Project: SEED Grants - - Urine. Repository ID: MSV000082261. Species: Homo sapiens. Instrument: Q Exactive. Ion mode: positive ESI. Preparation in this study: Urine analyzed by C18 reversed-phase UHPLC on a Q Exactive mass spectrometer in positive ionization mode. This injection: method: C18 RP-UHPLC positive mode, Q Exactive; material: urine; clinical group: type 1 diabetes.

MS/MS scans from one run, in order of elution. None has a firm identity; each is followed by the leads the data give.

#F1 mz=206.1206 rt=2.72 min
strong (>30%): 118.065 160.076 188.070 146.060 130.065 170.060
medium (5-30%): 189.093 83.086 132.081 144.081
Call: Low-mass fragments fit 83.086 C6H11+.

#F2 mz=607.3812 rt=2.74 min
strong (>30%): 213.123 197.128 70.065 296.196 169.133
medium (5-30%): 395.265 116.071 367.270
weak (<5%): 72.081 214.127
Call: Tentatively CC(C)C(NC(=O)C1CCCN1)C(=O)NC(C(=O)NC(C(=O)N1CCCC1C(=O)N1CCCC1C(=O)O)C(C)C)C(C)C or a related isomer (C30H50N6O7, [M+H]+).
Possible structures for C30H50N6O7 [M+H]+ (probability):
- CC(C)C(NC(=O)C1CCCN1)C(=O)NC(C(=O)NC(C(=O)N1CCCC1C(=O)N1CCCC1C(=O)O)C(C)C)C(C)C, p=62%
- not listed, p=38%
Peaks:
- 395.265 C20H35N4O4+
- 296.196 C15H26N3O3+
- 213.123 C10H17N2O3+
- 197.128 C10H17N2O2+
- 169.133 C9H17N2O+
- 116.071 C5H10NO2+
- 72.081 C4H10N+
- 70.065 C4H8N+

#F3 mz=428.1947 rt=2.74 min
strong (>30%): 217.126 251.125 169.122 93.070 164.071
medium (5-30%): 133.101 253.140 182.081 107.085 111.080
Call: Low-mass fragments fit 133.101 C10H13+, 111.080 C7H11O+, 107.085 C8H11+, 93.070 C7H9+.

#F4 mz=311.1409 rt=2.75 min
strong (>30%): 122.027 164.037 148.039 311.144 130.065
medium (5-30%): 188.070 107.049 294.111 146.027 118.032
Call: Formula candidates: C15H23N2O3S+ (82% of fragment height). If right, neutral C15H22N2O3S, [M+H]+. Under C15H23N2O3S+: main product ions: 188.070 C11H10NO2+, 164.037 C5H10NO3S+, 148.039 C8H6NO2+, 146.027 C5H8NO2S+, 130.065 C9H8N+, 122.027 C3H8NO2S+, 118.032 C4H8NOS+, 107.049 C7H7O+.

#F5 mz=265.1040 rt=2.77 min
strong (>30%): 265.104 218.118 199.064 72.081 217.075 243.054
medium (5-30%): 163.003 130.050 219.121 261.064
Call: Low-mass fragments fit 130.050 C5H8NO3+, 72.081 C4H10N+.

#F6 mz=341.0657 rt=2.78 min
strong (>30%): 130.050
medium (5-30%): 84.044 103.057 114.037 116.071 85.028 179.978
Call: Tentatively Thujan-3-ol, CC(=O)NC(CSC(S)=NCCCC[S+](C)[O-])C(=O)O (C11H20N2O4S3, [M+H]+).
Possible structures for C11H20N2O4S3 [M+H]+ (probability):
- Thujan-3-ol, CC(=O)NC(CSC(S)=NCCCC[S+](C)[O-])C(=O)O, p=62%
- not listed, p=38%
Peaks:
- 179.978 C4H6NO3S2+ loss of C7H15NOS
- 130.050 C5H8NO3+
- 116.071 C5H10NO2+
- 114.037 C5H8NS+
- 103.057 C5H11S+
- 85.028 C4H5O2+
- 84.044 C4H6NO+

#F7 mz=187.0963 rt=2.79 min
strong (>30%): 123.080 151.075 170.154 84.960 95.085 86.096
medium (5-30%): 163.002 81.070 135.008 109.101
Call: Losses from the precursor: 2 H2O to 151.075, CH2O2 + H2O to 123.080. Low-mass fragments fit 123.080 C8H11O+, 109.101 C8H13+, 95.085 C7H11+, 81.070 C6H9+.

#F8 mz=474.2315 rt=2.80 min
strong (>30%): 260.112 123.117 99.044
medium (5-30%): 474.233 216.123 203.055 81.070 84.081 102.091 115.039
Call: Best ion formula, uncertain: C22H36NO10+.
Peaks:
- 474.233 precursor
- 260.112 C11H18NO6+
- 216.123 C10H18NO4+
- 203.055 C8H11O6+
- 123.117 C9H15+
- 115.039 C5H7O3+
- 102.091 C5H12NO+
- 99.044 C5H7O2+
- 84.081 C5H10N+
- 81.070 C6H9+

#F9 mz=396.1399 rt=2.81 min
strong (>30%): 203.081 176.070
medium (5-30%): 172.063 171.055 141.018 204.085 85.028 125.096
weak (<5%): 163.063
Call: Formula candidates: C17H22N3O8+ (90% of fragment height). If right, neutral C17H21N3O8, [M+H]+. Under C17H22N3O8+: fragments: 203.081 C11H11N2O2+, 176.070 C10H10NO2+, 171.055 C10H7N2O+, 141.018 C6H5O4+, 125.096 C8H13O+, 85.028 C4H5O2+.

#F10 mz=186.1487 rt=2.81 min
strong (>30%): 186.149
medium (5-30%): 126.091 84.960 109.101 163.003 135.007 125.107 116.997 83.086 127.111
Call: Ion formula C10H20NO2+; adduct and structure open.

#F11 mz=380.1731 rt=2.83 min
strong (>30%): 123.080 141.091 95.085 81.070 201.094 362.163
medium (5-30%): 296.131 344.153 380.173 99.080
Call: Formula candidates: C16H30NO7S+ (87% of fragment height). If right, neutral C16H29NO7S, [M+H]+. Under C16H30NO7S+: main product ions: 362.163 C16H28NO6S+, 344.153 C16H26NO5S+, 296.131 C15H22NO3S+, 201.094 C10H17O2S+, 141.091 C8H13O2+, 123.080 C8H11O+, 99.080 C6H11O+, 95.085 C7H11+, 81.070 C6H9+. Losses from the precursor: H2O to 362.163, 2 H2O to 344.153.

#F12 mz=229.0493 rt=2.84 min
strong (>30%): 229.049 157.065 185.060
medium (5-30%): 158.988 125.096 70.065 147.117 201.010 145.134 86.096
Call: Losses from the precursor: CO2 to 185.060. Low-mass fragments fit 70.065 C4H8N+.

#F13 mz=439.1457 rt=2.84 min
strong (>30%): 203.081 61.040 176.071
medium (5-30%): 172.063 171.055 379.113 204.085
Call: Formula candidates: C18H23N4O9+ (98% of fragment height).

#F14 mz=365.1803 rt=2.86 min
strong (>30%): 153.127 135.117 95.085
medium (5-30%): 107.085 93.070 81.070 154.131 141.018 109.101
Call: Likely formula C16H28O9 ([M+H]+, ion C16H29O9+).
Peaks:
- 153.127 C10H17O+
- 141.018 C6H5O4+
- 135.117 C10H15+
- 109.101 C8H13+
- 107.085 C8H11+
- 95.085 C7H11+
- 93.070 C7H9+
- 81.070 C6H9+

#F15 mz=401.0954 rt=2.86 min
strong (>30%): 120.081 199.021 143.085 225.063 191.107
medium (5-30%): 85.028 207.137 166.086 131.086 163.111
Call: Losses from the precursor: C6H8O6 to 225.063. Low-mass fragments fit 143.085 C11H11+, 131.086 C10H11+, 120.081 C8H10N+, 85.028 C4H5O2+.

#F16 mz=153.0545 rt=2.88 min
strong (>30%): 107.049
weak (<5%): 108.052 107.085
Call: Likely formula C8H8O3 ([M+H]+, ion C8H9O3+).
Possible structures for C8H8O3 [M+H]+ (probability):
- 4-hydroxyphenylacetic acid, O=C(O)Cc1ccc(O)cc1, p=23%
- 3-Hydroxyphenylacetic acid, O=C(O)Cc1cccc(O)c1, p=7%
- 2,4'-dihydroxyacetophenone, O=C(CO)c1ccc(O)cc1, p=4%
- not listed, p=66%
Peaks:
- 107.049 C7H7O+ loss of CH2O2

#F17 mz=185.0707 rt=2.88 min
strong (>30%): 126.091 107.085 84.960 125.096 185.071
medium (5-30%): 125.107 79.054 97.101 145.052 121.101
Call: Low-mass fragments fit 125.096 C8H13O+, 121.101 C9H13+, 107.085 C8H11+, 97.101 C7H13+, 79.054 C6H7+.

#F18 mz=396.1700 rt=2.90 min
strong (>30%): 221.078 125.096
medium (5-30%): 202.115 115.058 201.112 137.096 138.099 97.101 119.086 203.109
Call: Best ion formula, uncertain: C16H30NO8S+. A better scan would help confirm this.

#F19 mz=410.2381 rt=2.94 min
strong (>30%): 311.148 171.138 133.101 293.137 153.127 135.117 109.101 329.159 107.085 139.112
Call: Formula candidates: C18H36NO9+ (92% of fragment height). If right, neutral C18H32O9, [M+NH4]+. Under C18H36NO9+: main product ions: 329.159 C16H25O7+, 311.148 C16H23O6+, 293.137 C16H21O5+, 171.138 C10H19O2+, 153.127 C10H17O+, 139.112 C9H15O+, 135.117 C10H15+, 133.101 C10H13+, 109.101 C8H13+, 107.085 C8H11+.

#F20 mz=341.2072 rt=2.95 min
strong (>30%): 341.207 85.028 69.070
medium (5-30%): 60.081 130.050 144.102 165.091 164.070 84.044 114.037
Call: Best ion formula, uncertain: C17H29N2O5+. A better scan would help confirm this.
Peaks:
- 341.207 precursor
- 165.091 C10H13O2+ loss of C7H16N2O3
- 164.070 C9H10NO2+ loss of C8H19NO3
- 144.102 C7H14NO2+ loss of C10H15NO3
- 130.050 C5H8NO3+
- 85.028 C4H5O2+
- 84.044 C4H6NO+
- 69.070 C5H9+
- 60.081 C3H10N+

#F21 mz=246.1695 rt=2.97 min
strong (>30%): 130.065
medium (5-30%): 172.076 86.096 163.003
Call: Best ion formula, uncertain: C12H24NO4+. A better scan would help confirm this.
Peaks:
- 130.065 C9H8N+ loss of C3H16O4
- 86.096 C5H12N+ loss of C7H12O4

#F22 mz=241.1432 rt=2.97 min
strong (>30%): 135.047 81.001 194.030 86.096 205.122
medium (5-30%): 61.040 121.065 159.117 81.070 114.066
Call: Losses from the precursor: 2 H2O to 205.122. Low-mass fragments fit 121.065 C8H9O+, 86.096 C5H12N+, 81.070 C6H9+.

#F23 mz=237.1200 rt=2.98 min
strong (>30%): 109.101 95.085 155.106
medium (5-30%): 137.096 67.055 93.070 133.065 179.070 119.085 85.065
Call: Low-mass fragments fit 137.096 C9H13O+, 109.101 C8H13+, 95.085 C7H11+, 93.070 C7H9+, 85.065 C5H9O+, 67.055 C5H7+.

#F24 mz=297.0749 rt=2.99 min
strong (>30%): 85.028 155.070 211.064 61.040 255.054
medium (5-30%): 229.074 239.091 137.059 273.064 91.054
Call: Formula candidates: C9H17N2O7S+ (75% of fragment height). Low-mass fragments fit 155.070 C8H11O3+, 91.054 C7H7+, 85.028 C4H5O2+.

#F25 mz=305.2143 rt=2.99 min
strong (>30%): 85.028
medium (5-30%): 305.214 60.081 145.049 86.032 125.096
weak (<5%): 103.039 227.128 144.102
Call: A weak lead: CAR 8:0;O, C15H29NO5, [M+H]+. What was isolated is the M+1 isotope of that ion.

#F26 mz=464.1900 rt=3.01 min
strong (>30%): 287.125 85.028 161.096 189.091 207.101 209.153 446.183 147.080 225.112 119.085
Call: Low-mass fragments fit 119.085 C9H11+, 85.028 C4H5O2+.

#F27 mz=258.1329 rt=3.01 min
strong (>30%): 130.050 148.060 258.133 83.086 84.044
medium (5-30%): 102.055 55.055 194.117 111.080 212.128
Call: Tentatively 2-[[(E)-hept-2-enoyl]amino]pentanedioic acid, CCCCC=CC(=O)NC(CCC(=O)O)C(=O)O or a related isomer (C12H19NO5, [M+H]+).
Possible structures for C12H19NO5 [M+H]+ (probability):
- 2-[[(E)-hept-2-enoyl]amino]pentanedioic acid, CCCCC=CC(=O)NC(CCC(=O)O)C(=O)O, p=41%
- 2-(cyclohexanecarbonylamino)pentanedioic acid, O=C(O)CCC(NC(=O)C1CCCCC1)C(=O)O, p=5%
- not listed, p=54%
Peaks:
- 258.133 precursor
- 212.128 C11H18NO3+ loss of CH2O2
- 194.117 C11H16NO2+ loss of CH2O2 + H2O
- 148.060 C5H10NO4+ loss of C7H10O
- 130.050 C5H8NO3+ loss of C7H12O2
- 111.080 C7H11O+ loss of C5H9NO4
- 102.055 C4H8NO2+ loss of C8H12O3
- 84.044 C4H6NO+ loss of C8H14O4
- 83.086 C6H11+ loss of C6H9NO5
- 55.055 C4H7+

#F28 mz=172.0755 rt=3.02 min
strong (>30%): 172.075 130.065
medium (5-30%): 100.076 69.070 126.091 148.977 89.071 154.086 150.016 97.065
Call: Ion formula C11H10NO+; adduct and structure open.

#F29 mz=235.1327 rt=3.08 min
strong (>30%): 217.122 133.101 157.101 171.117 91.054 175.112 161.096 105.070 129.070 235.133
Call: Losses from the precursor: H2O to 217.122, C2H4O2 to 175.112, CH2O2 + H2O to 171.117. Low-mass fragments fit 171.117 C13H15+, 157.101 C12H13+, 133.101 C10H13+, 129.070 C10H9+, 105.070 C8H9+, 91.054 C7H7+.

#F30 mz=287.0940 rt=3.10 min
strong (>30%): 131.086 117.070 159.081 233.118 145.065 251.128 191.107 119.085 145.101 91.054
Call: Best ion formula, uncertain: C13H19O5S+.
Peaks:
- 191.107 C12H15O2+ loss of CH4O3S
- 159.081 C11H11O+ loss of C2H8O4S
- 145.101 C11H13+ loss of C2H6O5S
- 145.065 C10H9O+ loss of C3H10O4S
- 131.086 C10H11+ loss of C3H8O5S
- 119.085 C9H11+ loss of C4H8O5S
- 117.070 C9H9+ loss of C4H10O5S
- 91.054 C7H7+ loss of C6H12O5S

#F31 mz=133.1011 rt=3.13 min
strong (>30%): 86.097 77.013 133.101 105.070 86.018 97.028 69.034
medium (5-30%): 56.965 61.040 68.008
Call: Losses from the precursor: C2H4 to 105.070. Low-mass fragments fit 105.070 C8H9+.

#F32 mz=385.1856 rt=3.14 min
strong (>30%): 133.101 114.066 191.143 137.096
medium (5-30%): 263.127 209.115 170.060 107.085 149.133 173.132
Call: Likely formula C19H28O8 ([M+H]+, ion C19H29O8+).
Possible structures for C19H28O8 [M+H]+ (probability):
- CC1=CC(=O)CC(C)(C)C1C=CC(C)OC1OC(C(=O)O)C(O)C(O)C1O (in silico), p=13%
- not listed, p=87%
Peaks:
- 263.127 C15H19O4+ loss of C4H10O4
- 191.143 C13H19O+ loss of C6H10O7
- 173.132 C13H17+
- 149.133 C11H17+
- 137.096 C9H13O+
- 133.101 C10H13+
- 107.085 C8H11+

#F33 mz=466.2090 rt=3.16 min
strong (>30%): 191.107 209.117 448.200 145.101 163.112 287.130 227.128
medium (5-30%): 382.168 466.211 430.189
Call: Formula candidates: C22H33N3O6P+ (100% of fragment height). If right, neutral C22H32N3O6P, [M+H]+. Under C22H33N3O6P+: fragments: 448.200 C22H31N3O5P+, 430.189 C22H29N3O4P+, 209.117 C12H17O3+, 191.107 C12H15O2+, 163.112 C11H15O+, 145.101 C11H13+. Losses from the precursor: H2O to 448.200, 2 H2O to 430.189.

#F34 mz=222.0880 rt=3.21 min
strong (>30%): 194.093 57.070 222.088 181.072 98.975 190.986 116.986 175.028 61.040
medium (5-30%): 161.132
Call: Losses from the precursor: CO to 194.093. Low-mass fragments fit 57.070 C4H9+.
